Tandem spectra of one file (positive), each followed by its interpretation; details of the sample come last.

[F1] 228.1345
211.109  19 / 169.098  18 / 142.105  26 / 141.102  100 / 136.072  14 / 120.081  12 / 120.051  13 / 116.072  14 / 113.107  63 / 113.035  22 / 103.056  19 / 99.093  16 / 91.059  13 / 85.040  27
Ion C10H18N3O3+, likely [M+H]+ of C10H17N3O3; structure open. Likely class: Carboxylic acids and derivatives. (p = 0.80). Elutes at 0.8 min.
Fragment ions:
- 85.040 C3H5N2O+
- 113.035 C4H5N2O2+
- 113.107 C6H13N2+
- 120.081 C8H10N+
- 136.072 C3H10N3O3+ loss of C7H8
- 141.102 C7H13N2O+ loss of C3H5NO2
- 211.109 C10H15N2O3+ loss of NH3

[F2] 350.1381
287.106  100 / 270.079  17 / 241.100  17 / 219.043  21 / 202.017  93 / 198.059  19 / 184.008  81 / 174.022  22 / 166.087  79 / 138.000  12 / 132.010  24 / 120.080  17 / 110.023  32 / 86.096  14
Tentative composition C13H24N3O6S+. (p = 0.59). Elutes at 0.8 min.
Fragment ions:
- 86.096 C5H12N+
- 110.023 C5H4NO2+
- 138.000 C6H4NOS+
- 166.087 C9H12NO2+
- 174.022 C6H8NO3S+
- 198.059 C9H12NO2S+
- 202.017 C7H8NO4S+
- 219.043 C7H11N2O4S+
- 241.100 C11H17N2O2S+
- 270.079 C12H16NO4S+ loss of CH8N2O2
- 287.106 C12H19N2O4S+ loss of CH5NO2

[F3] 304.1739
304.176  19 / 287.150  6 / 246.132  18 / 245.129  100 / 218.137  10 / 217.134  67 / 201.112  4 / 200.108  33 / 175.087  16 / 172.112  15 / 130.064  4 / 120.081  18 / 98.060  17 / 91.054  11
By mass alone: 172.112 C12H14N+, 120.081 C8H10N+, 91.054 C7H7+. Commonly read as 120.081 (phenylalanine immonium), though other structures fit. Formula: undetermined. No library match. Elutes at 0.8 min.

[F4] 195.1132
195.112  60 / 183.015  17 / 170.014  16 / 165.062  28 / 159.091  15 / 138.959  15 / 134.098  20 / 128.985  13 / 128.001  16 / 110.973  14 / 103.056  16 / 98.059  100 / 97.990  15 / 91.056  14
Tentative composition C10H15N2O2+. Much of the strong signal is not assigned to this ion. Elutes at 0.9 min.

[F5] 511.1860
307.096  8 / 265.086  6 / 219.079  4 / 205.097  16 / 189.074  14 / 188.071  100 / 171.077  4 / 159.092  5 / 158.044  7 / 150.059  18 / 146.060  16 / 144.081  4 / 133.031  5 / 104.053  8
Tentative composition C22H31N4O8S+. (p = 0.51). Elutes at 0.9 min.
Fragment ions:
- 104.053 C4H10NS+
- 133.031 C5H9O2S+
- 144.081 C10H10N+
- 146.060 C9H8NO+
- 150.059 C5H12NO2S+
- 158.044 C6H8NO4+
- 159.092 C10H11N2+
- 188.071 C11H10NO2+
- 205.097 C11H13N2O2+

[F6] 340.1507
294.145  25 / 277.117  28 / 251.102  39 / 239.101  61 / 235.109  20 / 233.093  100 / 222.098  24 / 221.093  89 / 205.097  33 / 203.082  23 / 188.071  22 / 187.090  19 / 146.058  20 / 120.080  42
Ion C15H22N3O6+, likely [M+H]+ of C15H21N3O6; structure open. (p = 0.77). Elutes at 1.0 min.
Fragment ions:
- 120.080 C8H10N+
- 188.071 C11H10NO2+
- 203.082 C11H11N2O2+
- 205.097 C11H13N2O2+
- 221.093 C11H13N2O3+
- 233.093 C12H13N2O3+
- 235.109 C12H15N2O3+
- 239.101 C11H15N2O4+
- 251.102 C12H15N2O4+ loss of C3H7NO2
- 277.117 C14H17N2O4+ loss of CH5NO2
- 294.145 C14H20N3O4+ loss of CH2O2

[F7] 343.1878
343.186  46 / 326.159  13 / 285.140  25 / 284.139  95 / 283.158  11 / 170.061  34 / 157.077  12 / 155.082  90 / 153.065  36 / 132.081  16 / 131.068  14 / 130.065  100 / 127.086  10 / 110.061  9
[M+H]+ of C17H22N6O2; a weak lead is NC(N)=NCCCC1NC(=O)C(Cc2c[nH]c3ccccc23)NC1=O or something close to it. Likely class: Indoles and derivatives. (p = 0.52). Elutes at 1.0 min.
Structure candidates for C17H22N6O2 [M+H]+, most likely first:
- NC(N)=NCCCC1NC(=O)C(Cc2c[nH]c3ccccc23)NC1=O 0.52
- something else 0.48
Fragment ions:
- 110.061 C6H8NO+
- 127.086 C6H11N2O+
- 130.065 C9H8N+
- 132.081 C9H10N+
- 153.065 C7H9N2O2+
- 155.082 C7H11N2O2+
- 157.077 C10H9N2+
- 284.139 C16H18N3O2+ loss of CH5N3
- 326.159 C17H20N5O2+ loss of NH3
- 343.186 C17H23N6O2+ (precursor)

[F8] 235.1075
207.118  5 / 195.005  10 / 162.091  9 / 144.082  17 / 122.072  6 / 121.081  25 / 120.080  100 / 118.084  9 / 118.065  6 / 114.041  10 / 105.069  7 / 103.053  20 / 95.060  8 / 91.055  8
Ion C12H15N2O3+, likely [M+H]+ of C12H14N2O3; structure open. (p = 0.82). Elutes at 1.1 min.
Fragment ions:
- 95.060 C5H7N2+
- 118.065 C8H8N+
- 120.080 C8H10N+
- 162.091 C10H12NO+ loss of C2H3NO2

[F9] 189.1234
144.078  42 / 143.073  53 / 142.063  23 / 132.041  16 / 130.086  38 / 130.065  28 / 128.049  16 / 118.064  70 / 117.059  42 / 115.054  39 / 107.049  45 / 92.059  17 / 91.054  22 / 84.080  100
Ion C8H17N2O3+, likely [M+H]+ of C8H16N2O3; structure open. Much of the strong signal is not assigned to this ion. Elutes at 1.1 min.

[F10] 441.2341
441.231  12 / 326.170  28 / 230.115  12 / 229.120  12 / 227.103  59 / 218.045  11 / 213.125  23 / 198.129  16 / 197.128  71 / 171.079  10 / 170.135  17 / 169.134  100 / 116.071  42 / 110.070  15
Tentative composition C20H33N4O7+. This scan alone may not settle the call. (p = 0.63). Elutes at 1.1 min.
Fragment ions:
- 116.071 C5H10NO2+
- 169.134 C9H17N2O+
- 171.079 C10H9N3+•
- 197.128 C10H17N2O2+
- 213.125 C13H15N3+•
- 218.045 C11H8NO4+
- 227.103 C10H15N2O4+
- 229.120 C13H15N3O+•
- 326.170 C15H24N3O5+
- 441.231 C20H33N4O7+ (precursor)

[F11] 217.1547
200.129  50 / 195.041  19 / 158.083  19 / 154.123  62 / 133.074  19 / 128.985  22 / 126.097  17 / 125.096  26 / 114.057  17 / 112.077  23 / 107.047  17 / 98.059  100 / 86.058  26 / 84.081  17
Ion C10H21N2O3+, likely [M+H]+ of C10H20N2O3; structure open. Much of the strong signal is not assigned to this ion. Elutes at 1.1 min.

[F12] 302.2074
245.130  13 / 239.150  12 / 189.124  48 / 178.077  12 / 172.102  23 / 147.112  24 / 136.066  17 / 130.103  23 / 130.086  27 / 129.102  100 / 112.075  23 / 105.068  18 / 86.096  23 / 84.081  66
Ion C14H28N3O4+, likely [M+H]+ of C14H27N3O4; structure open. Likely class: Carboxylic acids and derivatives. (p = 0.81). Elutes at 1.2 min.
Structure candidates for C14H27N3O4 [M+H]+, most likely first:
- CC(=O)NC(CC(C)C)C(=O)NC(CCCCN)C(=O)O 0.20
- CCC(C)C(N)C(=O)NC(CCCCNC(C)=O)C(=O)O (in silico) 0.03
- something else 0.77
Fragment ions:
- 84.081 C5H10N+
- 86.096 C5H12N+
- 112.075 C6H10NO+
- 129.102 C6H13N2O+
- 130.086 C6H12NO2+
- 189.124 C8H17N2O3+

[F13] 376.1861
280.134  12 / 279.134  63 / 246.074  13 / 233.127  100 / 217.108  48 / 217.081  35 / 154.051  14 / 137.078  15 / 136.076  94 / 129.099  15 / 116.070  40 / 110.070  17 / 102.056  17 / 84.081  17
Ion C19H26N3O5+, likely [M+H]+ of C19H25N3O5; structure open. (p = 0.81). Elutes at 1.2 min.
Structure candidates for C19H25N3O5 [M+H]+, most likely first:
- Pro-Tyr-Pro, O=C(NC(Cc1ccc(O)cc1)C(=O)N1CCCC1C(=O)O)C1CCCN1 0.31
- Tyr-Pro-Pro, NC(Cc1ccc(O)cc1)C(=O)N1CCCC1C(=O)N1CCCC1C(=O)O 0.09
- O=C(NC(Cc1cccc(O)c1)C(=O)N1CCCC1C(=O)O)C1CCCN1 (in silico) 0.04
- O=C(NC(Cc1ccc(O)cc1)C(=O)OC(=O)N1CCCC1)C1CCCN1 0.03
- O=C(NC(Cc1ccccc1O)C(=O)N1CCCC1C(=O)O)C1CCCN1 (in silico) 0.03
- something else 0.50
Fragment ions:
- 84.081 C5H10N+
- 116.070 C5H10NO2+
- 136.076 C8H10NO+
- 154.051 C7H8NO3+
- 217.081 C8H13N2O5+
- 217.108 C13H15NO2+•
- 233.127 C13H17N2O2+
- 279.134 C14H19N2O4+ loss of C5H7NO
- 280.134 C18H18NO2+ loss of CH8N2O3

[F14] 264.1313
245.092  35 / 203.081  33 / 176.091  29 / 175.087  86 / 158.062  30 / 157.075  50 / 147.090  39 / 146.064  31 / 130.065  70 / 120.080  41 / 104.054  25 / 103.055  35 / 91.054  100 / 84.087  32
By mass alone: 120.080 C8H10N+, 91.054 C7H7+. Commonly read as 120.080 (phenylalanine immonium), 91.054 (benzyl or tropylium), though other structures fit. Formula: undetermined. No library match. Elutes at 1.2 min.

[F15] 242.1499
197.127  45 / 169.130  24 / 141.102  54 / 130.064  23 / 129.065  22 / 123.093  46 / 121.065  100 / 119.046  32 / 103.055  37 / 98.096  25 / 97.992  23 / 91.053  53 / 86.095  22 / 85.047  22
Tentative composition C11H20N3O3+. Another ion of the same compound would help confirm this. Elutes at 1.2 min.

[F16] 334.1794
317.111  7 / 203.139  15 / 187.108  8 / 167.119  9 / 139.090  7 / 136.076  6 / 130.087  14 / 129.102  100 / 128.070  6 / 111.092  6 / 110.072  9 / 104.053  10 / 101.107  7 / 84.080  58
Ion C14H28N3O4S+, likely [M+H]+ of C14H27N3O4S; structure open. Likely class: Carboxylic acids and derivatives. (p = 0.82). Elutes at 1.2 min.
Fragment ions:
- 84.080 C5H10N+
- 101.107 C5H13N2+
- 104.053 C4H10NS+
- 111.092 C6H11N2+
- 128.070 C6H10NO2+
- 129.102 C6H13N2O+
- 136.076 C8H10NO+
- 187.108 C8H15N2O3+
- 203.139 C9H19N2O3+

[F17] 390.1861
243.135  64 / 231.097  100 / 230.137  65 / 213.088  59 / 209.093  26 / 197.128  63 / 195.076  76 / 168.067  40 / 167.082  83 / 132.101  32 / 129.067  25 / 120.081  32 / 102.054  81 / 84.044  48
[M+H]+ of C16H27N3O8; a weak lead is Glu-Glu-Ile, CCC(C)C(NC(=O)C(CCC(=O)O)NC(=O)C(N)CCC(=O)O)C(=O)O or something close to it. (p = 0.51). Elutes at 1.2 min.
Structure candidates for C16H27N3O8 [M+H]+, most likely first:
- Glu-Glu-Leu, CC(C)CC(NC(=O)C(CCC(=O)O)NC(=O)C(N)CCC(=O)O)C(=O)O 0.30
- Glu-Glu-Ile, CCC(C)C(NC(=O)C(CCC(=O)O)NC(=O)C(N)CCC(=O)O)C(=O)O 0.08
- something else 0.62
Fragment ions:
- 84.044 C4H6NO+
- 102.054 C4H8NO2+
- 120.081 C8H10N+
- 167.082 C8H11N2O2+
- 195.076 C9H11N2O3+
- 197.128 C10H17N2O2+
- 209.093 C13H11N3+•
- 213.088 C9H13N2O4+
- 230.137 C11H20NO4+
- 231.097 C9H15N2O5+
- 243.135 C11H19N2O4+

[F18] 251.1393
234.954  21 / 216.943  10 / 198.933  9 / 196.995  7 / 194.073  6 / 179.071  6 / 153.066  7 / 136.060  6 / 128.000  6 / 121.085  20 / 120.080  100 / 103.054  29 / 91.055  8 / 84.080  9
Ion C13H19N2O3+, likely [M+H]+ of C13H18N2O3; structure open. Likely class: Carboxylic acids and derivatives. (p = 0.78). Elutes at 1.3 min.
Structure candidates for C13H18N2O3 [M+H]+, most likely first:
- COC(=O)C(C)NC(=O)C(N)Cc1ccccc1 0.07
- 2-[3-(methylamino)propanoylamino]-3-phenylpropanoic acid, CNCCC(=O)NC(Cc1ccccc1)C(=O)O (in silico) 0.04
- something else 0.89
Fragment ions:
- 91.055 C7H7+
- 103.054 C8H7+
- 120.080 C8H10N+
- 153.066 C7H9N2O2+ loss of C6H10O

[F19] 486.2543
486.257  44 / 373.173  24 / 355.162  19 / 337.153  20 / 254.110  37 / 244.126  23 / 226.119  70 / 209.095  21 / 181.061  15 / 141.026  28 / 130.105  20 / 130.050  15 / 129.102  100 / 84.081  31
By mass alone: 130.050 C5H8NO3+, 84.081 C5H10N+. Commonly read as 84.081 (lysine or pipecolate immonium), though other structures fit. Formula: undetermined. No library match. Elutes at 1.3 min.

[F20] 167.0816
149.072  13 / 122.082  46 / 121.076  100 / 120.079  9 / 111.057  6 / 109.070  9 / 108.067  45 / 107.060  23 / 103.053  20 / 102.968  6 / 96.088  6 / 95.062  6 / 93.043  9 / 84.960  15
Ion C8H11N2O2+, likely [M+H]+ of C8H10N2O2; structure open. This scan alone may not settle the call. (p = 0.85). Elutes at 1.4 min.
Fragment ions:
- 107.060 C6H7N2+ loss of C2H4O2
- 121.076 C7H9N2+ loss of CH2O2
- 149.072 C8H9N2O+ loss of H2O

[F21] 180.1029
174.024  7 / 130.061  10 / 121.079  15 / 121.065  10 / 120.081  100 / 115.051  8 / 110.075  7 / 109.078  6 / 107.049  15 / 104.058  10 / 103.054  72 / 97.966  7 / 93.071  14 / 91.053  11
Ion C10H14NO2+, likely [M+H]+ of C10H13NO2; structure open. (p = 0.83). Elutes at 1.4 min.
Fragment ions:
- 91.053 C7H7+ loss of C3H7NO2
- 103.054 C8H7+ loss of C2H7NO2
- 107.049 C7H7O+ loss of C3H7NO
- 120.081 C8H10N+ loss of C2H4O2
- 121.065 C8H9O+ loss of C2H5NO

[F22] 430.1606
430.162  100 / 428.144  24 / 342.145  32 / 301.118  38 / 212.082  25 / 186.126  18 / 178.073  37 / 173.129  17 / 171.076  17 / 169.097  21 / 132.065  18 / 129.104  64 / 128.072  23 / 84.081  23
Losses from the precursor: C5H7NO3 to 301.118. By mass alone: 171.076 C7H11N2O3+, 132.065 C5H10NO3+, 84.081 C5H10N+. Commonly read as 84.081 (lysine or pipecolate immonium), though other structures fit. Formula: undetermined. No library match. Elutes at 1.5 min.

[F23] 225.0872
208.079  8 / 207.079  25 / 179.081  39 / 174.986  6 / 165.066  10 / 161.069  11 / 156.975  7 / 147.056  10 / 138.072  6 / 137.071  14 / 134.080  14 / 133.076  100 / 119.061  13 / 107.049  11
Ion C10H13N2O4+, likely [M+H]+ of C10H12N2O4; structure open. (p = 0.87). Elutes at 1.6 min.
Fragment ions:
- 107.049 C7H7O+
- 119.061 C7H7N2+
- 133.076 C8H9N2+ loss of C2H4O4
- 137.071 C7H9N2O+ loss of C3H4O3
- 147.056 C8H7N2O+ loss of C2H6O3
- 165.066 C8H9N2O2+ loss of C2H4O2
- 179.081 C9H11N2O2+ loss of CH2O2

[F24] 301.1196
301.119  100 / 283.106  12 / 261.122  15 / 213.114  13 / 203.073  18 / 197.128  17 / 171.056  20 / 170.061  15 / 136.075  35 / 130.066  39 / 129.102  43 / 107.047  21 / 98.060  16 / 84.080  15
By mass alone: 130.066 C9H8N+, 84.080 C5H10N+. Commonly read as 130.066 (indole methylene), 84.080 (lysine or pipecolate immonium), though other structures fit. Ranked ion formulas (unconfirmed): C16H17N2O4+ (70% of fragment height). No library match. Elutes at 1.6 min.

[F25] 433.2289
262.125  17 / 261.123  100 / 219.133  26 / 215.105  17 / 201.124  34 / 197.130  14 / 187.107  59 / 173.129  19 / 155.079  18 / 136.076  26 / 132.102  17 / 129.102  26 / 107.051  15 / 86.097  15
By mass alone: 136.076 C8H10NO+, 132.102 C6H14NO2+, 86.097 C5H12N+. Commonly read as 136.076 (tyrosine immonium), though other structures fit. Formula: undetermined. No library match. Elutes at 1.7 min.

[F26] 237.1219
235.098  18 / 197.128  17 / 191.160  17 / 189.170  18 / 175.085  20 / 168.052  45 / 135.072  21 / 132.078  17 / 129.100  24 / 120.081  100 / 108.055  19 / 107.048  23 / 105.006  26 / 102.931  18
Tentative composition C12H17N2O3+. This scan alone may not settle the call. Much of the strong signal is not assigned to this ion. Elutes at 1.7 min.

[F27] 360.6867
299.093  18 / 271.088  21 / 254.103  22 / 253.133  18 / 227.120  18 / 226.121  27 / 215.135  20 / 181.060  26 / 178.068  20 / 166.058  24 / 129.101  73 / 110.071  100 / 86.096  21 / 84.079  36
By mass alone: 110.071 C5H8N3+, 86.096 C5H12N+. Commonly read as 110.071 (histidine immonium), 86.096 (leucine or isoleucine immonium), though other structures fit. Formula: undetermined. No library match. Elutes at 1.7 min.

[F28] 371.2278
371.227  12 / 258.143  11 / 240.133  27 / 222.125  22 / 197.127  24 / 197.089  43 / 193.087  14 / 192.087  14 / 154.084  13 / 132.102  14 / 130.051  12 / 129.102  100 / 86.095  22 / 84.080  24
By mass alone: 132.102 C6H14NO2+, 129.102 C6H13N2O+, 84.080 C5H10N+. Commonly read as 84.080 (lysine or pipecolate immonium), though other structures fit. Formula: undetermined. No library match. Elutes at 1.7 min.

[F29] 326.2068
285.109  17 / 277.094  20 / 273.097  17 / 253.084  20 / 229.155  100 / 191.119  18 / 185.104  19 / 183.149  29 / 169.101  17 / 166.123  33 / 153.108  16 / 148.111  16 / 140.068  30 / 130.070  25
Tentative composition C16H28N3O4+. This scan alone may not settle the call. Elutes at 1.8 min.

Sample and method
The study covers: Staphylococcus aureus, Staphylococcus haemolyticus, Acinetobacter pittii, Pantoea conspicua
Acquired on: maXis
Material: bacterial isolate extract
Extract: 50% methanol
Method: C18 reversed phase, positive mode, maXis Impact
Study: Metabolome vs Metagenome Project
